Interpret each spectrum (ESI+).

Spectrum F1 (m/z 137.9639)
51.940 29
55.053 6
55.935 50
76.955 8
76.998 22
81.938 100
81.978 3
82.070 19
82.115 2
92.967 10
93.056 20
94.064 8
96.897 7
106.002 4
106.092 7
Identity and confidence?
Reads as inorganic or metal-containing ion. A better scan would help confirm this. Retention time: 36.9 min.

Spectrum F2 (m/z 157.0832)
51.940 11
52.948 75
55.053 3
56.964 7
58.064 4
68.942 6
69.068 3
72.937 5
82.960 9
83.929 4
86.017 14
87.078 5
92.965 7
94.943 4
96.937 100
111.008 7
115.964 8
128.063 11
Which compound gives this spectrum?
Reads as inorganic or metal-containing ion. Retention time: 37.1 min.

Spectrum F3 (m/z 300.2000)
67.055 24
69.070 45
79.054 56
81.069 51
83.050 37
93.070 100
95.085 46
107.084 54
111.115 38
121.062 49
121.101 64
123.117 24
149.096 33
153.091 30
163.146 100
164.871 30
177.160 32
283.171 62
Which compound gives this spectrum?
Best ion formula, uncertain: C16H30NO2S+. A better scan would help confirm this. Retention time: 37.2 min.
Peak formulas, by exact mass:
m/z 69.070 C5H9+
m/z 79.054 C6H7+
m/z 81.069 C6H9+
m/z 93.070 C7H9+
m/z 95.085 C7H11+
m/z 107.084 C8H11+
m/z 121.101 C9H13+
m/z 123.117 C9H15+
m/z 149.096 C10H13O+
m/z 153.091 C9H13O2+
m/z 283.171 C16H27O2S+ (loss of NH3)

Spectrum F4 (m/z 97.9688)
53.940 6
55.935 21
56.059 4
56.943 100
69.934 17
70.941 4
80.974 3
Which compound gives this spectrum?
Reads as inorganic or metal-containing ion. Retention time: 37.2 min.

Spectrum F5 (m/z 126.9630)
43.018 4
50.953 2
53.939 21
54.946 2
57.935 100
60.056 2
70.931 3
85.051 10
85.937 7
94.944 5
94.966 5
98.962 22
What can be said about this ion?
Reads as inorganic or metal-containing ion. Retention time: 37.2 min.

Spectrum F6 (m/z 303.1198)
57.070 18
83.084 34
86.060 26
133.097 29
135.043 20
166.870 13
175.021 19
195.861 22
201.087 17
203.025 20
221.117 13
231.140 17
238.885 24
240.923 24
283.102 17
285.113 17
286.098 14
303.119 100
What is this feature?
Best ion formula, uncertain: C15H20NaO5+. Retention time: 37.2 min.

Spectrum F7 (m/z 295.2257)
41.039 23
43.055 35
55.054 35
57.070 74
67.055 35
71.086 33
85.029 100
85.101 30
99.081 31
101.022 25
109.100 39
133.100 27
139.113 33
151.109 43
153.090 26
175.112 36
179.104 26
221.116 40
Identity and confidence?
Best ion formula, uncertain: C18H31O3+. Retention time: 37.4 min.
Peak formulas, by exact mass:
m/z 41.039 C3H5+
m/z 43.055 C3H7+
m/z 55.054 C4H7+
m/z 57.070 C4H9+
m/z 67.055 C5H7+
m/z 71.086 C5H11+
m/z 85.029 C4H5O2+
m/z 85.101 C6H13+
m/z 99.081 C6H11O+
m/z 101.022 C4H5O3+
m/z 109.100 C8H13+
m/z 133.100 C10H13+
m/z 153.090 C9H13O2+

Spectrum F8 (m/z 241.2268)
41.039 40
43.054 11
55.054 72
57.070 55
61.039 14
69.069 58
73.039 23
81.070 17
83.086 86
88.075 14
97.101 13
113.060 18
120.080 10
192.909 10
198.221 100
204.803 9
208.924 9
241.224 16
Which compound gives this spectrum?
Ion C14H29N2O+, likely [M+H]+ of C14H28N2O; structure open. Retention time: 37.5 min.
Peak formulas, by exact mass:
m/z 41.039 C3H5+
m/z 43.054 C3H7+
m/z 55.054 C4H7+
m/z 57.070 C4H9+
m/z 69.069 C5H9+
m/z 73.039 C2H5N2O+
m/z 81.070 C6H9+
m/z 83.086 C6H11+
m/z 88.075 C4H10NO+
m/z 97.101 C7H13+
m/z 120.080 C8H10N+
m/z 198.221 C13H28N+ (loss of HNCO)
m/z 241.224 C14H29N2O+ precursor

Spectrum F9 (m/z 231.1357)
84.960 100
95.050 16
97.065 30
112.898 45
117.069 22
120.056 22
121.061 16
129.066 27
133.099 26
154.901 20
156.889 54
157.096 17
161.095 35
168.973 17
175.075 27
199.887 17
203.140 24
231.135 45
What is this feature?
Losses from the precursor: CO to 203.140. Fragments with one fitting formula: 117.069 C9H9+, 97.065 C6H9O+. No formula scored well. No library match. Retention time: 37.5 min.

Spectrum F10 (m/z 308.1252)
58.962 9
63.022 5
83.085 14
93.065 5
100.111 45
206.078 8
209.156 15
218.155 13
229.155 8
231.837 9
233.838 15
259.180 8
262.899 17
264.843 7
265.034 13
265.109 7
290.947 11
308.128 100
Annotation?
Fragments with one fitting formula: 100.111 C6H14N+, 83.085 C6H11+, 63.022 C5H3+. No formula scored well. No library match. Retention time: 37.6 min.

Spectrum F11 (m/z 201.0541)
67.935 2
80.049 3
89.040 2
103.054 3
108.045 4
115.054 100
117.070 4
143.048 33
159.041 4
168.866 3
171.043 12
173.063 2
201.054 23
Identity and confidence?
The ion is C12H9O3+. Class: Benzodioxoles. Retention time: 37.7 min.
Peak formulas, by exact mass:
m/z 115.054 C9H7+ (loss of C3H2O3)
m/z 117.070 C9H9+ (loss of C3O3)
m/z 143.048 C10H7O+ (loss of C2H2O2)
m/z 171.043 C11H7O2+ (loss of CH2O)
m/z 201.054 C12H9O3+ precursor
Possible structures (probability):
Piperic Acid, O=C(O)C=CC=Cc1ccc2c(c1)OCO2 as [M+H-H2O]+ 0.30
4-(1,3-benzodioxol-5-ylmethylidene)cyclobut-2-en-1-one, O=C1C=CC1=Cc1ccc2c(c1)OCO2 as [M+H]+ 0.03
other 0.67

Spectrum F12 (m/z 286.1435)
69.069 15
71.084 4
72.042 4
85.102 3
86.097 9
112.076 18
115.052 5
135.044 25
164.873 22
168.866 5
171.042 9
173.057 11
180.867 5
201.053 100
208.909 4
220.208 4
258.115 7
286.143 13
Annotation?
Tentatively Piperine, O=C(C=CC=Cc1ccc2c(c1)OCO2)N1CCCCC1 (C17H19NO3, [M+H]+). Retention time: 37.9 min.

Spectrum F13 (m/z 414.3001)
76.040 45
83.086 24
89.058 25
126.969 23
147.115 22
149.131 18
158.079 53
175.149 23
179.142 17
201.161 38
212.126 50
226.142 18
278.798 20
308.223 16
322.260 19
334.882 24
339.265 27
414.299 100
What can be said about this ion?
Best ion formula, uncertain: C26H40NO3+. Retention time: 38.1 min.

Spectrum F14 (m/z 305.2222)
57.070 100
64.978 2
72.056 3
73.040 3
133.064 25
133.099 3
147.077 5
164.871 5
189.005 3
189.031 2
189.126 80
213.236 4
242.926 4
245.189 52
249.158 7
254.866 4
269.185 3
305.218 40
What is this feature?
Ion C18H29N2O2+, likely [M+H]+ of C18H28N2O2; structure open. Retention time: 38.1 min.
Peak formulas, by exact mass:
m/z 57.070 C4H9+
m/z 133.064 C9H9O+
m/z 189.126 C13H17O+
m/z 245.189 C17H25O+ (loss of CH4N2O)
m/z 305.218 C18H29N2O2+ precursor

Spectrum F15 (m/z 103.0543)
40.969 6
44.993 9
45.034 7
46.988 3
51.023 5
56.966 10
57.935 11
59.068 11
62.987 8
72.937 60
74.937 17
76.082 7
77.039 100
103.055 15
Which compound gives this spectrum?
Best ion formula, uncertain: C8H7+. The call may need more than this one scan. Retention time: 38.3 min.

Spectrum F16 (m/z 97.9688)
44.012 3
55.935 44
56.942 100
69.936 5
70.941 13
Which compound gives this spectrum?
Reads as inorganic or metal-containing ion. Retention time: 38.6 min.

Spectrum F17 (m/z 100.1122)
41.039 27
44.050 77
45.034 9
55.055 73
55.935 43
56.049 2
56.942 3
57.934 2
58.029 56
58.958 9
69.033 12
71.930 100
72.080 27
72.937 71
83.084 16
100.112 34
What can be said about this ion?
Ion C6H14N+, likely [M+H]+ of C6H13N; structure open. Retention time: 38.7 min.

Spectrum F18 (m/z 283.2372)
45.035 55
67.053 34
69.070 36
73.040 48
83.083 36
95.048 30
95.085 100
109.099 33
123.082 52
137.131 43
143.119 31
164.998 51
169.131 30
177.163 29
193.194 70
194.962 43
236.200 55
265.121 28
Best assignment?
Fragments with one fitting formula: 137.131 C10H17+, 95.085 C7H11+, 73.040 C2H5N2O+, 69.070 C5H9+, 67.053 C5H7+. Candidate ion formulas, none certain: C16H31N2O2+ (score 0.17, explains 44%). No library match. Retention time: 38.8 min.

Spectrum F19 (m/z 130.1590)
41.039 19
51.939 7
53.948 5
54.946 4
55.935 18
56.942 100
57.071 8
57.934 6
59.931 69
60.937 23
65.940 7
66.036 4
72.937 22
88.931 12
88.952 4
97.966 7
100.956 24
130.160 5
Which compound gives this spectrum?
The ion is C8H20N+. A better scan would help confirm this. Some main peaks are unassigned, so the spectrum may be mixed. Retention time: 38.9 min.

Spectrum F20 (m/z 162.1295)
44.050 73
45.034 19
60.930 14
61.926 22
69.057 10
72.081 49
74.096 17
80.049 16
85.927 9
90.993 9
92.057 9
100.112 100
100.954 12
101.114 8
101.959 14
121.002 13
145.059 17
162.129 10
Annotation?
Fragments with one fitting formula: 100.112 C6H14N+, 74.096 C4H12N+. No formula scored well. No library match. Retention time: 39.0 min.

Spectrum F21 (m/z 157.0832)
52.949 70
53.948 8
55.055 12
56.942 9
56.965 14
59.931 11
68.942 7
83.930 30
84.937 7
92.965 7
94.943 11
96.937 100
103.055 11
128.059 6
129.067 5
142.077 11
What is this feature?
Reads as inorganic or metal-containing ion. Retention time: 39.1 min.

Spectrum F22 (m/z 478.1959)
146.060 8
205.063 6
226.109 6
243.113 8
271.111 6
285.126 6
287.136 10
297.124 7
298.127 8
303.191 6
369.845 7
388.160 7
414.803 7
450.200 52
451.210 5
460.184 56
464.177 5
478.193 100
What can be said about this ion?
Best ion formula, uncertain: C26H28N3O6+. Retention time: 39.2 min.
Peak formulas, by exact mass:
m/z 146.060 C9H8NO+
m/z 205.063 C13H7N3+•
m/z 226.109 C14H14N2O+•
m/z 243.113 C14H15N2O2+
m/z 271.111 C20H15O+
m/z 285.126 C21H17O+
m/z 287.136 C13H21NO6+•
m/z 297.124 C17H17N2O3+
m/z 298.127 C14H20NO6+
m/z 388.160 C20H24N2O6+•
m/z 450.200 C25H28N3O5+ (loss of CO)
m/z 460.184 C26H26N3O5+ (loss of H2O)
m/z 478.193 C26H28N3O6+ precursor

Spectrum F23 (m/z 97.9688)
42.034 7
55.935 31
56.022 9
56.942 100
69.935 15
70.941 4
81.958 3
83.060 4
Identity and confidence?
Reads as inorganic or metal-containing ion. Retention time: 39.2 min.

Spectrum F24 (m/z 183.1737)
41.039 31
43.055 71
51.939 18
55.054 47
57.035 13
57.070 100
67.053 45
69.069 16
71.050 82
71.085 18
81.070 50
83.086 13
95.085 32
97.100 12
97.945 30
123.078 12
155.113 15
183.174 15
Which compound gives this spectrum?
Tentatively Dodecanoic acid, CCCCCCCCCCCC(=O)O or a related isomer (C12H24O2, [M+H-H2O]+). Retention time: 39.4 min.
Peak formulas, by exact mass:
m/z 41.039 C3H5+
m/z 43.055 C3H7+
m/z 55.054 C4H7+
m/z 57.070 C4H9+
m/z 67.053 C5H7+
m/z 69.069 C5H9+
m/z 71.050 C4H7O+
m/z 71.085 C5H11+
m/z 81.070 C6H9+
m/z 95.085 C7H11+ (loss of C5H12O)
m/z 183.174 C12H23O+ precursor
Possible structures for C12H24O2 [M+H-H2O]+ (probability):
Dodecanoic acid, CCCCCCCCCCCC(=O)O 0.70
Octyl butyrate, CCCCCCCCOC(=O)CCC 0.06
Octyl isobutyrate, CCCCCCCCOC(=O)C(C)C 0.04
other 0.20

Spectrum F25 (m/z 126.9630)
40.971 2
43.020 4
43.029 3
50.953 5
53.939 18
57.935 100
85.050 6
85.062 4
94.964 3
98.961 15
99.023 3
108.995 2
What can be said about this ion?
Reads as inorganic or metal-containing ion. Retention time: 39.5 min.

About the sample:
Source: Homo sapiens
Acquired on: 6545 Q-TOF LC/MS
Study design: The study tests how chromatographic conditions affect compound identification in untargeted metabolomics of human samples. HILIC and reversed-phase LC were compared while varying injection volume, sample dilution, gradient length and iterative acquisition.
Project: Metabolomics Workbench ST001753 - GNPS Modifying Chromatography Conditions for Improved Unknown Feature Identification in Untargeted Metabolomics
Keywords: GNPS
Repository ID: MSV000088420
